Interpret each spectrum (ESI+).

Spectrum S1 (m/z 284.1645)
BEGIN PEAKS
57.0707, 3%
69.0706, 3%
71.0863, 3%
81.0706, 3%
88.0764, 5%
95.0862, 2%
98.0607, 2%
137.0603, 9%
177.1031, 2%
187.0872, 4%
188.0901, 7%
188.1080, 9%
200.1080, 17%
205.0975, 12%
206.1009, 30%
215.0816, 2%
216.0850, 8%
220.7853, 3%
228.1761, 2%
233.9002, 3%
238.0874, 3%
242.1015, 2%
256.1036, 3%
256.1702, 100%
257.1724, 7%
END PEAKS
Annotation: Ion formula probably C18H22NO2+. It comes off at 766 s.
Assigned peaks: 256.1702: C17H22NO+ loss of CO; 200.1080: C13H14NO+ loss of C5H8O; 188.1080: C12H14NO+ loss of C6H8O; 137.0603: C8H9O2+ loss of C10H13N; 88.0764: C4H10NO+ loss of C14H12O

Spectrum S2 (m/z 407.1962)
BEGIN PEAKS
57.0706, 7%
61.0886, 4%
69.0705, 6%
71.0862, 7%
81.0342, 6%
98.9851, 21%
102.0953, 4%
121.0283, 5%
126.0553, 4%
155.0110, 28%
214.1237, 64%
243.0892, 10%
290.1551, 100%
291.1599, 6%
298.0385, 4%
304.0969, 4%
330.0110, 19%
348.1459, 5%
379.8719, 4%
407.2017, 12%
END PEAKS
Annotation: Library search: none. Formula: undetermined. Low-mass fragments fit 81.0342 C5H5O+, 71.0862 C5H11+, 69.0705 C5H9+, 57.0706 C4H9+. It comes off at 767 s.

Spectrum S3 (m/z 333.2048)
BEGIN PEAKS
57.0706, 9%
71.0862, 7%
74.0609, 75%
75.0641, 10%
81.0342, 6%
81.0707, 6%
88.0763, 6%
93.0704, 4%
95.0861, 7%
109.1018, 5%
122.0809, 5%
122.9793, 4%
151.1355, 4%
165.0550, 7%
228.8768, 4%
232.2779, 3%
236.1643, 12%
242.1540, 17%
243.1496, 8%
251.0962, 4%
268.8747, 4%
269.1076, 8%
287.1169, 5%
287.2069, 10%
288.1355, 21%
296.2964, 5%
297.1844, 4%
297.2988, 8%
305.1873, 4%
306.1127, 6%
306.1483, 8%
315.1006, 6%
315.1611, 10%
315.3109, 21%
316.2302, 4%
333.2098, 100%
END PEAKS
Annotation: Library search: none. Formula: undetermined. Low-mass fragments fit 109.1018 C8H13+, 95.0861 C7H11+, 93.0704 C7H9+, 88.0763 C4H10NO+, 81.0707 C6H9+, 81.0342 C5H5O+, 74.0609 C3H8NO+, 71.0862 C5H11+, 57.0706 C4H9+. It comes off at 768 s.

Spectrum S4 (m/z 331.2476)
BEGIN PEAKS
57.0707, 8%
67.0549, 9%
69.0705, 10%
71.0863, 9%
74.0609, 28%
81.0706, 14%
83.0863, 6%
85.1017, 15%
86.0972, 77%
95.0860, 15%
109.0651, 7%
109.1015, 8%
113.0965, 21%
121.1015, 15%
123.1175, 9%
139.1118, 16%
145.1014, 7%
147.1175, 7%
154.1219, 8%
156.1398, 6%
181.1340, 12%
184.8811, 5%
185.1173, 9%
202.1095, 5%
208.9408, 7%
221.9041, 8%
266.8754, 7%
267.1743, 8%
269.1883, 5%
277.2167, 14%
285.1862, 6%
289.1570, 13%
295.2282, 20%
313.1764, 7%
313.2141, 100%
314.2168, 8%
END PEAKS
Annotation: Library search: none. Formula: undetermined. Losses from the precursor: 2 H2O to 295.2282, 3 H2O to 277.2167. Low-mass fragments fit 147.1175 C11H15+, 123.1175 C9H15+, 121.1015 C9H13+, 113.0965 C7H13O+, 109.1015 C8H13+, 109.0651 C7H9O+, 95.0860 C7H11+, 86.0972 C5H12N+, 85.1017 C6H13+, 83.0863 C6H11+, 81.0706 C6H9+, 74.0609 C3H8NO+, 71.0863 C5H11+, 69.0705 C5H9+, 67.0549 C5H7+, 57.0707 C4H9+. It comes off at 769 s.

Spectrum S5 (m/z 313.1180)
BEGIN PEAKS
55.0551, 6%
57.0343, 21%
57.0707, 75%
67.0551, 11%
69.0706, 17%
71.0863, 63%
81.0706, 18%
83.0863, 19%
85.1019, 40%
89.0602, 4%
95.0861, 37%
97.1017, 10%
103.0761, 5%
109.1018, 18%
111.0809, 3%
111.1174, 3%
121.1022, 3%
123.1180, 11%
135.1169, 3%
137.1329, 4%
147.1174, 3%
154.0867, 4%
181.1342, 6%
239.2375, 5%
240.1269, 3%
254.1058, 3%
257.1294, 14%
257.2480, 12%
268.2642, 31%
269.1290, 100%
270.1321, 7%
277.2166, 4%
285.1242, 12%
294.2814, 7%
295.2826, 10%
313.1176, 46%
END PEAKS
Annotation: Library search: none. Formula: undetermined. Losses from the precursor: CO to 285.1242, CO2 to 269.1290. Low-mass fragments fit 109.1018 C8H13+, 103.0761 C5H11O2+, 97.1017 C7H13+, 95.0861 C7H11+, 85.1019 C6H13+, 83.0863 C6H11+, 81.0706 C6H9+, 71.0863 C5H11+, 69.0706 C5H9+, 67.0551 C5H7+. It comes off at 763 s.

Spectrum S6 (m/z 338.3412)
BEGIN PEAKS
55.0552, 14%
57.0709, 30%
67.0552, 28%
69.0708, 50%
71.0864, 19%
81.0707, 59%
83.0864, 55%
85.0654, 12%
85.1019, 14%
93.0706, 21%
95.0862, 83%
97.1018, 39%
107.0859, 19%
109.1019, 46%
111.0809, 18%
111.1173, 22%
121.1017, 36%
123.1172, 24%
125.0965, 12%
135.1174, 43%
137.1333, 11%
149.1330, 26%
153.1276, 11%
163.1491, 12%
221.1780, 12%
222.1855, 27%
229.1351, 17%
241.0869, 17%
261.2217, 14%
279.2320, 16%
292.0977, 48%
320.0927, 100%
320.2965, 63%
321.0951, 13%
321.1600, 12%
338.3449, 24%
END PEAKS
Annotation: Ion formula probably C22H44NO+. It comes off at 768 s.
Assigned peaks: 338.3449: precursor; 163.1491: C12H19+ loss of C10H25NO; 153.1276: C10H17O+ loss of C12H27N; 149.1330: C11H17+ loss of C11H27NO; 137.1333: C10H17+; 135.1174: C10H15+; 125.0965: C8H13O+; 123.1172: C9H15+; 121.1017: C9H13+; 111.1173: C8H15+; 111.0809: C7H11O+; 109.1019: C8H13+; 107.0859: C8H11+; 97.1018: C7H13+; 95.0862: C7H11+; 93.0706: C7H9+; 85.1019: C6H13+; 85.0654: C5H9O+; 83.0864: C6H11+; 81.0707: C6H9+; 71.0864: C5H11+; 69.0708: C5H9+; 67.0552: C5H7+; 57.0709: C4H9+; 55.0552: C4H7+

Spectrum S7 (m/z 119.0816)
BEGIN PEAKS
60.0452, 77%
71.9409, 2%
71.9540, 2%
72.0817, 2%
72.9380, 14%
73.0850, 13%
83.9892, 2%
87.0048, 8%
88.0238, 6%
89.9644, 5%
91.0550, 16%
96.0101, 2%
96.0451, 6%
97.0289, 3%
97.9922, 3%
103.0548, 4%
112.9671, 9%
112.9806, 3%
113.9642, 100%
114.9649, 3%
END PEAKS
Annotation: Ion formula probably C4H11N2O2+. This spectrum alone may not be enough to confirm it. Some main peaks are unassigned, so the spectrum may be mixed. It comes off at 765 s.

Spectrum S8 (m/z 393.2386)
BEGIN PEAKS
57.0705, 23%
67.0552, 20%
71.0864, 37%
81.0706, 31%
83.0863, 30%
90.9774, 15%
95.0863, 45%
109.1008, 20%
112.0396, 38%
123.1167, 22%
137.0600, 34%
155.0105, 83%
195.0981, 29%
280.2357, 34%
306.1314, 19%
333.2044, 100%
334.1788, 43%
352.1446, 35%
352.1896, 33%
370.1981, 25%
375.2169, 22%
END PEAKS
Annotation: Ion formula probably C19H38O6P+. A better scan would help confirm this. It comes off at 765 s.

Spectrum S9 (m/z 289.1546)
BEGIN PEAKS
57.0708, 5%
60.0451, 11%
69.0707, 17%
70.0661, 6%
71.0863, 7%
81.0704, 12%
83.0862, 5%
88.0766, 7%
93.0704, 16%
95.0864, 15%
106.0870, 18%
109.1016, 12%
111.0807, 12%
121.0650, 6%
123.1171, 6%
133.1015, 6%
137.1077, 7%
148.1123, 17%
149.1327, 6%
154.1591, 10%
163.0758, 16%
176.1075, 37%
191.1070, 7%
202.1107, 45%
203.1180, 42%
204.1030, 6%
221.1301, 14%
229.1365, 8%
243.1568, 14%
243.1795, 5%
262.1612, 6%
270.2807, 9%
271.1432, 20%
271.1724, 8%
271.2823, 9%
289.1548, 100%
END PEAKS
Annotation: Ion formula probably C16H21N2O3+. This spectrum alone may not be enough to confirm it. It comes off at 764 s.
Assigned peaks: 289.1548: precursor; 221.1301: C12H17N2O2+ loss of C4H4O; 204.1030: C12H14NO2+ loss of C4H7NO; 203.1180: C12H15N2O+ loss of C4H6O2; 202.1107: C12H14N2O+•; 191.1070: C12H15O2+ loss of C4H6N2O; 176.1075: C11H14NO+ loss of C5H7NO2; 163.0758: C10H11O2+ loss of C6H10N2O; 149.1327: C11H17+ loss of C5H4N2O3; 148.1123: C10H14N+ loss of C6H7NO3; 137.1077: C8H13N2+ loss of C8H8O3; 133.1015: C10H13+ loss of C6H8N2O3; 123.1171: C9H15+ loss of C7H6N2O3; 121.0650: C8H9O+ loss of C8H12N2O2; 111.0807: C7H11O+ loss of C9H10N2O2; 109.1016: C8H13+ loss of C8H8N2O3; 106.0870: C4H12NO2+ loss of C12H9NO; 95.0864: C7H11+ loss of C9H10N2O3; 93.0704: C7H9+ loss of C9H12N2O3; 88.0766: C4H10NO+; 83.0862: C6H11+; 81.0704: C6H9+; 71.0863: C5H11+; 70.0661: C4H8N+; 69.0707: C5H9+; 60.0451: C2H6NO+; 57.0708: C4H9+

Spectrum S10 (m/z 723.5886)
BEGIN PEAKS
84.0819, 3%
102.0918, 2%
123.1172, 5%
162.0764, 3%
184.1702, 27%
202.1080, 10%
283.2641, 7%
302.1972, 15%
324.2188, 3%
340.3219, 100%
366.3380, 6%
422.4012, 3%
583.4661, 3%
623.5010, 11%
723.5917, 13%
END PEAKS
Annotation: Ion formula probably C42H79N2O7+. It comes off at 768 s.
Assigned peaks: 723.5917: precursor; 623.5010: C36H67N2O6+ loss of C6H12O; 366.3380: C23H44NO2+; 340.3219: C21H42NO2+; 302.1972: C15H28NO5+; 283.2641: C18H35O2+; 202.1080: C9H16NO4+; 184.1702: C11H22NO+; 123.1172: C9H15+

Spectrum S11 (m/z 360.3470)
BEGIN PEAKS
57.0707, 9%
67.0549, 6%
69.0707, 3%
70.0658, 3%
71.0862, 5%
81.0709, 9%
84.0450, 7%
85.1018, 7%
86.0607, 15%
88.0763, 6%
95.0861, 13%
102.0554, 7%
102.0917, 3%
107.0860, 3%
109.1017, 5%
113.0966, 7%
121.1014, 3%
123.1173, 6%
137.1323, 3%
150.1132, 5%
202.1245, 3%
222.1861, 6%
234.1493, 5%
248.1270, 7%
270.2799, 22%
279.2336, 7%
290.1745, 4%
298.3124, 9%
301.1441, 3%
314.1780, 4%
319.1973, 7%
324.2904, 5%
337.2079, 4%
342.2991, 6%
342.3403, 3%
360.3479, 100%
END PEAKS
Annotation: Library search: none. Candidate ion formulas, none certain: C21H46NO3+ 0.85. Top candidate: [M+H]+ of C21H45NO3. Assuming C21H46NO3+: main product ions: 298.3124 C19H40NO+, 270.2799 C17H36NO+, 150.1132 C6H16NO3+, 137.1323 C10H17+, 123.1173 C9H15+, 121.1014 C9H13+, 113.0966 C7H13O+, 109.1017 C8H13+, 107.0860 C8H11+, 102.0917 C5H12NO+, 102.0554 C4H8NO2+, 95.0861 C7H11+, 88.0763 C4H10NO+, 86.0607 C4H8NO+, 85.1018 C6H13+, 84.0450 C4H6NO+, 81.0709 C6H9+, 71.0862 C5H11+, 70.0658 C4H8N+, 69.0707 C5H9+, 67.0549 C5H7+, 57.0707 C4H9+. It comes off at 763 s.

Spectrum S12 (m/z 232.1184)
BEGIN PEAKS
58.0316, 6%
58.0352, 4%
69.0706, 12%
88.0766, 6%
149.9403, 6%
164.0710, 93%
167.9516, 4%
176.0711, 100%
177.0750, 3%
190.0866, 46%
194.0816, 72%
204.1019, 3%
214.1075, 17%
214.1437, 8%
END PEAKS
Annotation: Ion formula probably C10H18NO5+. It comes off at 763 s.

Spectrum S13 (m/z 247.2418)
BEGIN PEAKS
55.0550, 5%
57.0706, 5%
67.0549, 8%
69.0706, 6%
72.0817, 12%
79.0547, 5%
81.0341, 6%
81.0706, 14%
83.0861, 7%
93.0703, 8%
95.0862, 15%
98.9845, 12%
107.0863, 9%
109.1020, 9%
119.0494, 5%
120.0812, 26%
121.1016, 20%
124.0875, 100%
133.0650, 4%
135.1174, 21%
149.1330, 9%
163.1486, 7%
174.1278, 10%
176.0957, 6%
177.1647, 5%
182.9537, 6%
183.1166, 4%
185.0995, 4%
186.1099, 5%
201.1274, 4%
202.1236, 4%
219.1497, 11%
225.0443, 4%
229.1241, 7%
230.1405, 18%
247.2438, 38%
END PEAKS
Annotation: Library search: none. Formula: undetermined. Low-mass fragments fit 163.1486 C12H19+, 149.1330 C11H17+, 135.1174 C10H15+, 121.1016 C9H13+, 109.1020 C8H13+, 107.0863 C8H11+, 95.0862 C7H11+, 93.0703 C7H9+, 83.0861 C6H11+, 81.0706 C6H9+, 79.0547 C6H7+, 69.0706 C5H9+, 67.0549 C5H7+, 57.0706 C4H9+, 55.0550 C4H7+. It comes off at 768 s.

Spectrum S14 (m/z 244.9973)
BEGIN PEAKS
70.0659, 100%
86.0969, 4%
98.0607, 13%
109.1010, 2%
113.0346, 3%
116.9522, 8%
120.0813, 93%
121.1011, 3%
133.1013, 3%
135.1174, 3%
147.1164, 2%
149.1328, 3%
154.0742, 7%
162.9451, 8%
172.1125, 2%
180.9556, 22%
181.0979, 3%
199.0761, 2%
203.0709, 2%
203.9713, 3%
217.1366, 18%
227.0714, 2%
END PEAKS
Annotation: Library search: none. Formula: undetermined. It comes off at 764 s.

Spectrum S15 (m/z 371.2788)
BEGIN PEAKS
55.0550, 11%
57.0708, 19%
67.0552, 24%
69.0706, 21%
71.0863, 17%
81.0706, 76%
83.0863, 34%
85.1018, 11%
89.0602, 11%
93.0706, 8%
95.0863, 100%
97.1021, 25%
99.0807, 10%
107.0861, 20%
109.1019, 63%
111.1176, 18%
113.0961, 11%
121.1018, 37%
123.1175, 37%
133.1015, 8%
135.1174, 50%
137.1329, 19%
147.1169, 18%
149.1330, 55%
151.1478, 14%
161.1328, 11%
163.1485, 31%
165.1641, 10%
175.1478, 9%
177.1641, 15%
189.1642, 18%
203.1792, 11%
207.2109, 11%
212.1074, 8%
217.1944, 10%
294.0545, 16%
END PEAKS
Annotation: Ion formula probably C21H39O5+. It comes off at 767 s.
Assigned peaks: 207.2109: C15H27+ loss of C6H12O5; 189.1642: C14H21+ loss of C7H18O5; 177.1641: C13H21+ loss of C8H18O5; 165.1641: C12H21+; 163.1485: C12H19+; 161.1328: C12H17+; 149.1330: C11H17+; 147.1169: C11H15+; 137.1329: C10H17+; 135.1174: C10H15+; 133.1015: C10H13+; 123.1175: C9H15+; 121.1018: C9H13+; 113.0961: C7H13O+; 111.1176: C8H15+; 109.1019: C8H13+; 107.0861: C8H11+; 99.0807: C6H11O+; 97.1021: C7H13+; 95.0863: C7H11+; 93.0706: C7H9+; 85.1018: C6H13+; 83.0863: C6H11+; 81.0706: C6H9+; 71.0863: C5H11+; 69.0706: C5H9+; 67.0552: C5H7+; 57.0708: C4H9+; 55.0550: C4H7+

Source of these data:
Source given for the study: cereal vinegar sediment (food)
Acquired on: Q Exactive HF-X
Material: cereal vinegar sediment
Extract: 80% methanol
Method: positive mode, HSS T3, Q Exactive HF-X
Data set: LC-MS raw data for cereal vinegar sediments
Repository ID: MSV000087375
